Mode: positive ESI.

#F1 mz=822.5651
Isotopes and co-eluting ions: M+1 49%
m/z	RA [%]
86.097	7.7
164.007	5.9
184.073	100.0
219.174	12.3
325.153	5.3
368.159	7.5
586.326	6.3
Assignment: Tentative composition C46H81NO9P+. Confidence 0.62. Retention time: 404 s.
Peaks:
- 219.174 C15H23O+
- 184.073 C5H15NO4P+
- 86.097 C5H12N+

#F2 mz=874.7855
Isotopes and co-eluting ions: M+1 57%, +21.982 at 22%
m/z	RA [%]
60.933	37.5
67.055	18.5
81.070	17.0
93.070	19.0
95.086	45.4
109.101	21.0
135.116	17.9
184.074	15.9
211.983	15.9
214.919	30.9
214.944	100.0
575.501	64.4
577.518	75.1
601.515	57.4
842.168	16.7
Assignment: Composition C55H104NO6+; not identified further. Retention time: 411 s.

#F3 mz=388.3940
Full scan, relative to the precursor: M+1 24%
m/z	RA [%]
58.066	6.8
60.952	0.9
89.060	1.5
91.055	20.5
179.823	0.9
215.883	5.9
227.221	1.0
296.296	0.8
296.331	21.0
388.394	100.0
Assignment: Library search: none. Formula: undetermined. Low-mass fragments fit 91.055 C7H7+, 89.060 C4H9O2+, 58.066 C3H8N+. Possible markers: 91.055 (benzyl or tropylium). Retention time: 413 s.

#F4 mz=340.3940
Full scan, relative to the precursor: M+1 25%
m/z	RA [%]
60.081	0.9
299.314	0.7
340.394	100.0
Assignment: Composition C23H50N+; not identified further. A better scan would help confirm this. Confidence 0.92. Retention time: 402 s.
Peaks:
- 340.394 C23H50N+ (precursor)
- 60.081 C3H10N+

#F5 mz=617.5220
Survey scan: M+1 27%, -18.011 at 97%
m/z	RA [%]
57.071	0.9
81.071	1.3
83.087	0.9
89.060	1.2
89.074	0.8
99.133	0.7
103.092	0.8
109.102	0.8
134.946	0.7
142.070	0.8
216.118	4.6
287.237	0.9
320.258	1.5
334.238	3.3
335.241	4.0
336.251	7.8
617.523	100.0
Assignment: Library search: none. Formula: undetermined. Low-mass fragments fit 109.102 C8H13+, 89.060 C4H9O2+, 81.071 C6H9+, 57.071 C4H9+. Possible markers: 89.060 (polyethylene glycol unit). Retention time: 401 s.

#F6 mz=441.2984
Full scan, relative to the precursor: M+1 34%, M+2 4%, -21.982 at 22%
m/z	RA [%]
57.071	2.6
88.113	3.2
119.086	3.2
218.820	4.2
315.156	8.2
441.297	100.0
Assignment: Tentative composition C26H42NaO4+. A better scan would help confirm this. Retention time: 408 s.

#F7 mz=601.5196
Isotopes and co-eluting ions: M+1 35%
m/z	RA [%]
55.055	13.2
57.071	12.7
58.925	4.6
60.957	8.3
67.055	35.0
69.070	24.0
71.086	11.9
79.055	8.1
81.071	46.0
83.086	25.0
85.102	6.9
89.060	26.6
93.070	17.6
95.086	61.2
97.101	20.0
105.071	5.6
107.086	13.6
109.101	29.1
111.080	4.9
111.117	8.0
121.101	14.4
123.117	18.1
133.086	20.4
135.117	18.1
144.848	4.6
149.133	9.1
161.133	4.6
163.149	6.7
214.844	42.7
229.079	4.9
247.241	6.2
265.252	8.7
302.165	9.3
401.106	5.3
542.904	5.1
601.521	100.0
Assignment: Tentative composition C39H69O4+. Retention time: 411 s.
Peaks:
- 601.521 C39H69O4+ (precursor)
- 163.149 C12H19+
- 161.133 C12H17+
- 149.133 C11H17+
- 135.117 C10H15+
- 123.117 C9H15+
- 121.101 C9H13+
- 111.117 C8H15+
- 111.080 C7H11O+
- 109.101 C8H13+
- 107.086 C8H11+
- 105.071 C8H9+
- 97.101 C7H13+
- 95.086 C7H11+
- 93.070 C7H9+
- 85.102 C6H13+
- 83.086 C6H11+
- 81.071 C6H9+
- 79.055 C6H7+
- 71.086 C5H11+
- 69.070 C5H9+
- 67.055 C5H7+
- 57.071 C4H9+
- 55.055 C4H7+

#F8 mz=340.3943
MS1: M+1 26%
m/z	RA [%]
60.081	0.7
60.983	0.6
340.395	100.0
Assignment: Tentative composition C23H50N+. Confidence 0.52. Retention time: 415 s.
Peaks:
- 340.395 C23H50N+ (precursor)
- 60.081 C3H10N+

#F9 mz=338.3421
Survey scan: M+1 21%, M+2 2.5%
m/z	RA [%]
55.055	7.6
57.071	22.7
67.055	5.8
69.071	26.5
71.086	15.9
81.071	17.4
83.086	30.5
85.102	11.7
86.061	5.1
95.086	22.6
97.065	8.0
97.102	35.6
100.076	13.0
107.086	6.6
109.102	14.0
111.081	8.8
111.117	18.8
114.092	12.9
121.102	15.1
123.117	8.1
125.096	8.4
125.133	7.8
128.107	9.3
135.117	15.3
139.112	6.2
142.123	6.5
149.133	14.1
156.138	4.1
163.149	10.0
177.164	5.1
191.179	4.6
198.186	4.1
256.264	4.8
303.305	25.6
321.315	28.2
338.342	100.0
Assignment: Ion C22H44NO+, likely [M+H]+ of C22H43NO; structure open. Confidence 0.96. Retention time: 415 s.
Peaks:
- 338.342 C22H44NO+ (precursor)
- 303.305 C22H39+ (loss of H2O + NH3)
- 256.264 C16H34NO+ (loss of C6H10)
- 198.186 C12H24NO+
- 177.164 C13H21+
- 163.149 C12H19+
- 156.138 C9H18NO+
- 149.133 C11H17+
- 142.123 C8H16NO+
- 139.112 C9H15O+
- 135.117 C10H15+
- 128.107 C7H14NO+
- 125.133 C9H17+
- 125.096 C8H13O+
- 123.117 C9H15+
- 121.102 C9H13+
- 114.092 C6H12NO+
- 111.117 C8H15+
- 111.081 C7H11O+
- 109.102 C8H13+
- 107.086 C8H11+
- 100.076 C5H10NO+
- 97.102 C7H13+
- 97.065 C6H9O+
- 95.086 C7H11+
- 86.061 C4H8NO+
- 85.102 C6H13+
- 83.086 C6H11+
- 81.071 C6H9+
- 71.086 C5H11+
- 69.071 C5H9+
- 67.055 C5H7+
- 57.071 C4H9+
- 55.055 C4H7+

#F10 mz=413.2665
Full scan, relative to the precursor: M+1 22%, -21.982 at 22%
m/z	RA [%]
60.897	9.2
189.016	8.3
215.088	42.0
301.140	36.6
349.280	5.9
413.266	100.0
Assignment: Tentative composition C24H38NaO4+. Retention time: 401 s.

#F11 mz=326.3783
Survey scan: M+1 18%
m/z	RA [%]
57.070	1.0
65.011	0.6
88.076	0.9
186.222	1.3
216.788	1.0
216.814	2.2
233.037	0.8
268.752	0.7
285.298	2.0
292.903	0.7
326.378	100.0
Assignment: Tentative composition C22H48N+. Retention time: 403 s.

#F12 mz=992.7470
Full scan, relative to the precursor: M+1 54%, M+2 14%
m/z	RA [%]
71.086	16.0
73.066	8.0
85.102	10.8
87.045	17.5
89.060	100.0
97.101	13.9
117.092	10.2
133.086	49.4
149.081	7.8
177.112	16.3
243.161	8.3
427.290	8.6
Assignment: [M+NH4]+ of C50H102O17; a weak lead is CCCCCCCCCCCCCCCCCCOCCOCCOCCOCCOCCOCCOCCOCCOCCOCCOCCOCCOCCOCCOCCOCCO or something close to it. Confidence 0.50. Retention time: 400 s.
Peaks:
- 427.290 C20H43O9+
- 177.112 C8H17O4+
- 149.081 C6H13O4+
- 133.086 C6H13O3+
- 117.092 C6H13O2+
- 97.101 C7H13+
- 89.060 C4H9O2+
- 87.045 C4H7O2+
- 85.102 C6H13+
- 73.066 C4H9O+
- 71.086 C5H11+
Chance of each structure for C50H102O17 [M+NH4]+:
- 0.50 CCCCCCCCCCCCCCCCCCOCCOCCOCCOCCOCCOCCOCCOCCOCCOCCOCCOCCOCCOCCOCCOCCO
- 0.04 CC(C)CCCCCCCCCCCCCCCOCCOCCOCCOCCOCCOCCOCCOCCOCCOCCOCCOCCOCCOCCOCCOCCO
- 0.46 not listed

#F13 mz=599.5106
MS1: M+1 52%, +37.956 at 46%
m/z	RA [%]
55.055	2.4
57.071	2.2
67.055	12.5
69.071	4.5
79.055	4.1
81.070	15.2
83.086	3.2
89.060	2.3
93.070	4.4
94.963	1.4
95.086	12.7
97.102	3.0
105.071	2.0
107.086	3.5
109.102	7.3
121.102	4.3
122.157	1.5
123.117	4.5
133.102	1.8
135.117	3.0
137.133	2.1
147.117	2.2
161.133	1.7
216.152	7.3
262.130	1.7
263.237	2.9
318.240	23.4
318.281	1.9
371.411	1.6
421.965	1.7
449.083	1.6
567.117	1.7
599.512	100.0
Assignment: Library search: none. Ranked ion formulas (unconfirmed): C33H67N4O5+ (score 0.13, explains 100%). Low-mass fragments fit 161.133 C12H17+, 147.117 C11H15+, 137.133 C10H17+, 135.117 C10H15+, 133.102 C10H13+, 123.117 C9H15+, 121.102 C9H13+, 109.102 C8H13+, 107.086 C8H11+, 105.071 C8H9+, 97.102 C7H13+, 95.086 C7H11+, 93.070 C7H9+, 89.060 C4H9O2+, 83.086 C6H11+, 81.070 C6H9+, 79.055 C6H7+, 69.071 C5H9+, 67.055 C5H7+, 57.071 C4H9+, 55.055 C4H7+. Retention time: 412 s.

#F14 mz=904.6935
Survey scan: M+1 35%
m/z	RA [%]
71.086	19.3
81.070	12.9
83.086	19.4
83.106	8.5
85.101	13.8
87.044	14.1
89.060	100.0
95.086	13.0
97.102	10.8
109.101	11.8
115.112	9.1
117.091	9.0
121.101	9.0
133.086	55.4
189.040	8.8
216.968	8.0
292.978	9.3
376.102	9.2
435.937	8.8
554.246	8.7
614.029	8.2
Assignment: Ion C46H98NO15+, likely [M+NH4]+ of C46H94O15; structure open. Confidence 0.88. Retention time: 404 s.
Peaks:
- 189.040 C7H9O6+
- 133.086 C6H13O3+
- 121.101 C9H13+
- 117.091 C6H13O2+
- 115.112 C7H15O+
- 109.101 C8H13+
- 97.102 C7H13+
- 95.086 C7H11+
- 89.060 C4H9O2+
- 87.044 C4H7O2+
- 85.101 C6H13+
- 83.086 C6H11+
- 81.070 C6H9+
- 71.086 C5H11+
Chance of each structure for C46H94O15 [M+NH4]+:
- 0.49 CCCCCCCCCCCCCCCCCCOCCOCCOCCOCCOCCOCCOCCOCCOCCOCCOCCOCCOCCOCCO
- 0.51 not listed

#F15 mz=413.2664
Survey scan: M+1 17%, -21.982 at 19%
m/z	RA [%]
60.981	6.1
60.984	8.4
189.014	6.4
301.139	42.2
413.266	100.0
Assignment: Tentative composition C24H38NaO4+. Retention time: 413 s.

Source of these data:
Organism: Mus musculus
Instrument: Thermo Q Exactive HF-X Orbitrap
Preparation in this study: Flash-frozen liver crushed, extracted with water/methanol/MTBE with EquiSplash internal standard, reconstituted in IPA; RP C18 BEH LC, positive/negative switching, top 5 DDA on Q Exactive.
Study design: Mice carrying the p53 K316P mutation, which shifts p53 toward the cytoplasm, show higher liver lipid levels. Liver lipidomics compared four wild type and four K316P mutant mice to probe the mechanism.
Run details: extract: water/methanol/MTBE liquid-liquid partition; strain: C57BL/6J; genotype: wild type; method: reversed phase C18 lipidomics, positive/negative switching; material: liver
Title: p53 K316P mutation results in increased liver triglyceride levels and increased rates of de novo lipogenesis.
